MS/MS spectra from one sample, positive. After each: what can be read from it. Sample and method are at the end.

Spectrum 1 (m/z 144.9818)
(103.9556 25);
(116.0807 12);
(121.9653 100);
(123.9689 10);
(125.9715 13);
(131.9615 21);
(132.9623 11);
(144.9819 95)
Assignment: Likely inorganic or metal-containing ion. Retention time: 524 s.

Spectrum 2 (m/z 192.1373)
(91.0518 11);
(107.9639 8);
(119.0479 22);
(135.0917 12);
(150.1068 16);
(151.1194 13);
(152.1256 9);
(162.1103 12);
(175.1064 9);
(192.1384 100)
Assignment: The ion is C12H18NO+. A better scan would help confirm this. Retention time: 536 s.

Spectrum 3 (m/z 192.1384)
(100.0773 20) = C5H10NO+ (C7H8 lost);
(110.0626 23);
(119.0502 95) = C8H7O+ (C4H11N lost);
(120.0494 20);
(127.0475 25);
(146.0449 13);
(146.8533 20);
(150.0923 10) = C9H12NO+ (C3H6 lost);
(152.0894 12);
(156.9351 13);
(174.0610 4);
(176.1077 18) = C11H14NO+ (CH4 lost);
(180.1036 3);
(192.1390 100) = C12H18NO+ (precursor)
Assignment: Tentatively DEET, CCN(CC)C(=O)c1cccc(C)c1 (C12H17NO, [M+H]+). Retention time: 542 s.
Ranked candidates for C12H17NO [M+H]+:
- DEET, CCN(CC)C(=O)c1cccc(C)c1 56%
- N,N-diethyl-4-methylbenzamide, CCN(CC)C(=O)c1ccc(C)cc1 4%
- not listed 40%

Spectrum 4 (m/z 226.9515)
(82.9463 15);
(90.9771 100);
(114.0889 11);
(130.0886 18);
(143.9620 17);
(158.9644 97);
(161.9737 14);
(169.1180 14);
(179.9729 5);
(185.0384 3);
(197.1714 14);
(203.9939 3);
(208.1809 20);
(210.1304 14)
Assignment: Likely inorganic or metal-containing ion. Retention time: 544 s.

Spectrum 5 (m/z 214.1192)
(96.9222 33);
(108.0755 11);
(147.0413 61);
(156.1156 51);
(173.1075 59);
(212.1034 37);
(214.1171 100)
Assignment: Ion formula probably C12H17NNaO+. This ion alone may not settle the call. Retention time: 545 s.

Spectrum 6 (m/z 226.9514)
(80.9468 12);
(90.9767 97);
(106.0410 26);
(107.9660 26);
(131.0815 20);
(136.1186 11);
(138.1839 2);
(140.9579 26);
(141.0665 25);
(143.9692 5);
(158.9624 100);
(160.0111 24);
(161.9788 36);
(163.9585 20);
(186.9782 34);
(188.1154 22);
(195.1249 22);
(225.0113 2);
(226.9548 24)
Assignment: Likely salt cluster ion: C3HO4F3Na3+. A better scan would help confirm this. Retention time: 567 s.

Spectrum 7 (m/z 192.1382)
(76.9860 19);
(119.0502 20) = C8H7O+ (C4H11N lost);
(124.0779 15);
(131.0868 49) = C10H11+ (C2H7NO lost);
(142.9762 16);
(149.1099 17);
(192.1397 100) = C12H18NO+ (precursor)
Assignment: Ion formula probably C12H18NO+. Retention time: 567 s.

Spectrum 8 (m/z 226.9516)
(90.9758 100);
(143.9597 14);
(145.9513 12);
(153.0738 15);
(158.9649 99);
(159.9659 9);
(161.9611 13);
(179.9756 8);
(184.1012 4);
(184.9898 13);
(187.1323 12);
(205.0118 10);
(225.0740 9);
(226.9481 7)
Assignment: Likely salt cluster ion: C3HO4F3Na3+. Retention time: 575 s.

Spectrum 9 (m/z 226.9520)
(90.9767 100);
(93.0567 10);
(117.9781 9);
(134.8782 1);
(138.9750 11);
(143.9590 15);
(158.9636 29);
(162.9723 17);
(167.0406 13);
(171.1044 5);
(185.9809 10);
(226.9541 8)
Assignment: Likely inorganic or metal-containing ion. Retention time: 576 s.

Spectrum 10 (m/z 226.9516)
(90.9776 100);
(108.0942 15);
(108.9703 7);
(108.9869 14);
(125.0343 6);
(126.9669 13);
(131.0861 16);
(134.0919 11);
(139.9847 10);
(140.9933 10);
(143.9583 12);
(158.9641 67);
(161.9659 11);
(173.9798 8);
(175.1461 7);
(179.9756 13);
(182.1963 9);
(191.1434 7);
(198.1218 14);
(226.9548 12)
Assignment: Likely salt cluster ion: C3HO4F3Na3+. A better scan would help confirm this. Retention time: 579 s.

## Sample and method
Organism or sample type: Homo sapiens
Acquired on: maXis
Preparation in this study: Skin swabs extracted; C18 reversed-phase LC-MS/MS, positive mode, maXis qTOF.
Method: C18 reversed-phase, positive mode, maXis
Material: skin swab
Title: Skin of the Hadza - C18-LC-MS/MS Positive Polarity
